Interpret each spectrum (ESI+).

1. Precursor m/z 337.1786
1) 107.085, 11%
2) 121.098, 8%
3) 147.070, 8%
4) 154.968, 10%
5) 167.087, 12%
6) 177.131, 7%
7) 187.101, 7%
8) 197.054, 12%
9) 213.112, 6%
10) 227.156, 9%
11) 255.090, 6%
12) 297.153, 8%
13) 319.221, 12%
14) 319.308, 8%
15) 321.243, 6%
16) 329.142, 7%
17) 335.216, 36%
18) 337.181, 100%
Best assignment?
Low-mass fragments fit 107.085 C8H11+. Retention time: 5.5 min.

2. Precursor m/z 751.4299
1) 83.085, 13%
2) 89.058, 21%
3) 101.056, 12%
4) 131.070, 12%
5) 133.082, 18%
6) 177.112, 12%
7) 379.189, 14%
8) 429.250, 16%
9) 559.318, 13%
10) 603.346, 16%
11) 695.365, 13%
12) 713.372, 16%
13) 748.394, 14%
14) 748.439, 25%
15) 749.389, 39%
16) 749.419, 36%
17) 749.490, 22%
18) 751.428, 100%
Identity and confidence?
Mass differences fit C4H8 to 695.365. Low-mass fragments fit 131.070 C6H11O3+, 83.085 C6H11+. Retention time: 5.5 min.

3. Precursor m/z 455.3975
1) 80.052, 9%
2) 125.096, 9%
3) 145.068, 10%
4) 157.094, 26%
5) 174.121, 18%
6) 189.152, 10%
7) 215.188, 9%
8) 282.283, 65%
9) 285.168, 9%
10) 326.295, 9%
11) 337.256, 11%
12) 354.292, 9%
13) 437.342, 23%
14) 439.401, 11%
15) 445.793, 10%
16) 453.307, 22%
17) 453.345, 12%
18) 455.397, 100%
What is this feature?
Low-mass fragments fit 125.096 C8H13O+. Retention time: 5.7 min.

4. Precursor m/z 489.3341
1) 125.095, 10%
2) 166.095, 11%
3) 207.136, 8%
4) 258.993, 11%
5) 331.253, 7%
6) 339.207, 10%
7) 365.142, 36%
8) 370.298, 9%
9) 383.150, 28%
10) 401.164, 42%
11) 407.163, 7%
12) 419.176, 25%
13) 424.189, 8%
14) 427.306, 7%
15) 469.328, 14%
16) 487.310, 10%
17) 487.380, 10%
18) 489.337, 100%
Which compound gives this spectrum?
Mass differences fit HF to 469.328. Retention time: 5.8 min.

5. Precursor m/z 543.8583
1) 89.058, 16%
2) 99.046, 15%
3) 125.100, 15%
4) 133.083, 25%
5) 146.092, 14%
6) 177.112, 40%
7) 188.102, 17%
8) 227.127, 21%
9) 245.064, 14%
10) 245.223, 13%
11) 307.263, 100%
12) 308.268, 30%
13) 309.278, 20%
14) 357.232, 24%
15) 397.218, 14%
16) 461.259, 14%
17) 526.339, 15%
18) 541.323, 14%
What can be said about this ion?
Low-mass fragments fit 146.092 C5H12N3O2+. Retention time: 5.9 min.

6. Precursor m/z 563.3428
1) 89.059, 10% [C4H9O2+]
2) 133.086, 14% [C6H13O3+]
3) 177.113, 7%
4) 210.129, 4%
5) 221.138, 7% [C10H21O5+]
6) 227.201, 52% [C14H27O2+]
7) 228.203, 5%
8) 232.134, 4%
9) 243.153, 4%
10) 560.325, 6%
11) 560.360, 4%
12) 560.405, 5%
13) 560.831, 12%
14) 560.876, 8%
15) 561.350, 12%
16) 561.396, 25%
17) 561.483, 8%
18) 563.341, 100% [C28H51O11+ precursor]
What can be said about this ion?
Tentative composition C28H51O11+. Retention time: 6.0 min.

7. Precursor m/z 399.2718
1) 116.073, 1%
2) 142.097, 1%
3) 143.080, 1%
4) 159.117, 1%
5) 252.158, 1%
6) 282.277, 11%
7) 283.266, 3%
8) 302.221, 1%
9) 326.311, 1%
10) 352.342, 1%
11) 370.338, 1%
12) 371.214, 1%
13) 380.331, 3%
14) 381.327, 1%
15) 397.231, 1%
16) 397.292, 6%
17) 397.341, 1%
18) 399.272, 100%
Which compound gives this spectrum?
Low-mass fragments fit 159.117 C12H15+, 142.097 C6H12N3O+. Retention time: 6.2 min.

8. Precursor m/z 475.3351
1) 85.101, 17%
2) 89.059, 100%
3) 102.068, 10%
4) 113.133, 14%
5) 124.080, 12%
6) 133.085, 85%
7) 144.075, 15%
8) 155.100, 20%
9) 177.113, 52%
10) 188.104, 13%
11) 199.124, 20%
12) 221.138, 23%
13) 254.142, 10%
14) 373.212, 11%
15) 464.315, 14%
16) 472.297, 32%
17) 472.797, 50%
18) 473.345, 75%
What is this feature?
Low-mass fragments fit 89.059 C4H9O2+, 85.101 C6H13+. Retention time: 6.3 min.

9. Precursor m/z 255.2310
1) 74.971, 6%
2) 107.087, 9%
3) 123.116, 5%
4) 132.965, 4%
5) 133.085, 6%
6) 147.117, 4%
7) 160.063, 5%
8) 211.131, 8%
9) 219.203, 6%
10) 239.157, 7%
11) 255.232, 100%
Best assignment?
Tentative composition C16H31O2+. This scan alone may not settle the call. Retention time: 6.8 min.

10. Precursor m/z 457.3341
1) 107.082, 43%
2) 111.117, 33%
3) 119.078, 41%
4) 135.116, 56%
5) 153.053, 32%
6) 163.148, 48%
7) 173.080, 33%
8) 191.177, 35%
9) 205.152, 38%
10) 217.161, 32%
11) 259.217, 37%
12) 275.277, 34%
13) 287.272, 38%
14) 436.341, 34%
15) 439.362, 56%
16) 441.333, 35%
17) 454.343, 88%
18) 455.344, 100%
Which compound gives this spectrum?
Low-mass fragments fit 163.148 C12H19+, 135.116 C10H15+. Retention time: 6.8 min.

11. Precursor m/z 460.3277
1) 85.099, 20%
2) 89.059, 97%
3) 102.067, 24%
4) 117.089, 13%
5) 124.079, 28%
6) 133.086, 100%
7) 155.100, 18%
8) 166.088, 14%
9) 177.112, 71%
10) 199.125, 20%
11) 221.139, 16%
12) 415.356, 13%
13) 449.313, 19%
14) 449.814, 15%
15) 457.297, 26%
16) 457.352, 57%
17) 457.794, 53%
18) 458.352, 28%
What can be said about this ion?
Low-mass fragments fit 133.086 C6H13O3+, 89.059 C4H9O2+. Retention time: 6.9 min.

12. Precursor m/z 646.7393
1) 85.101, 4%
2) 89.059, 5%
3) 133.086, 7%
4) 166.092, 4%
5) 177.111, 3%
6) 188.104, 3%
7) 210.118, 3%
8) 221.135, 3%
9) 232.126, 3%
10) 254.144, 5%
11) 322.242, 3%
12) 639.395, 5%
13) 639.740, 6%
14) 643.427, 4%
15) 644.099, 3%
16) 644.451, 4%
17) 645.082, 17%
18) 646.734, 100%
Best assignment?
Low-mass fragments fit 89.059 C4H9O2+, 85.101 C6H13+. Retention time: 7.2 min.

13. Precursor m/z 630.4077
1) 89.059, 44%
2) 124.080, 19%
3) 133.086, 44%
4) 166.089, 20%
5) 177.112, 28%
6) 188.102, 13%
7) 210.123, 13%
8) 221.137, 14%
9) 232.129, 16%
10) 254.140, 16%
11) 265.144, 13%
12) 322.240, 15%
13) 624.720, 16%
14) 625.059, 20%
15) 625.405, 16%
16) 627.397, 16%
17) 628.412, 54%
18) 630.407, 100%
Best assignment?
Low-mass fragments fit 133.086 C6H13O3+, 89.059 C4H9O2+. Retention time: 7.2 min.

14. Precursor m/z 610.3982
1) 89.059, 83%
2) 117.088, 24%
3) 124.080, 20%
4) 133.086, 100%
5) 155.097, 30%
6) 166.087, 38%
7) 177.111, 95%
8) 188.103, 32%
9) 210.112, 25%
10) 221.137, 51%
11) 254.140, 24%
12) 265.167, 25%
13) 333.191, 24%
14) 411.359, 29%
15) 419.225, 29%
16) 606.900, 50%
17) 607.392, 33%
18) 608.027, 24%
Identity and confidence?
Low-mass fragments fit 133.086 C6H13O3+, 89.059 C4H9O2+. Retention time: 7.2 min.

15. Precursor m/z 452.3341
1) 80.054, 18%
2) 85.098, 12%
3) 89.058, 96%
4) 102.067, 17%
5) 117.091, 17% [C6H13O2+]
6) 121.102, 12%
7) 133.086, 100%
8) 146.092, 20%
9) 155.098, 52%
10) 177.113, 62%
11) 187.148, 21% [C14H19+]
12) 199.120, 24%
13) 221.138, 39%
14) 309.182, 13%
15) 329.682, 11%
16) 435.332, 12%
17) 449.293, 15%
18) 450.289, 12%
Which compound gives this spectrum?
Tentative composition C24H47NNaO5+. Another ion of the same compound would help confirm this. Retention time: 7.6 min.

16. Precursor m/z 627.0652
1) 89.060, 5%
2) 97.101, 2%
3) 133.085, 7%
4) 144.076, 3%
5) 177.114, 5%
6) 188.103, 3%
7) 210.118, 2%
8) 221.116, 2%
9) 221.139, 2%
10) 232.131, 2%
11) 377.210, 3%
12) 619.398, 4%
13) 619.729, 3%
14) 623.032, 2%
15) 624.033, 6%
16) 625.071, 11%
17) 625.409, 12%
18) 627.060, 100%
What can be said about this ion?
Low-mass fragments fit 144.076 C5H10N3O2+, 97.101 C7H13+, 89.060 C4H9O2+. Retention time: 7.8 min.
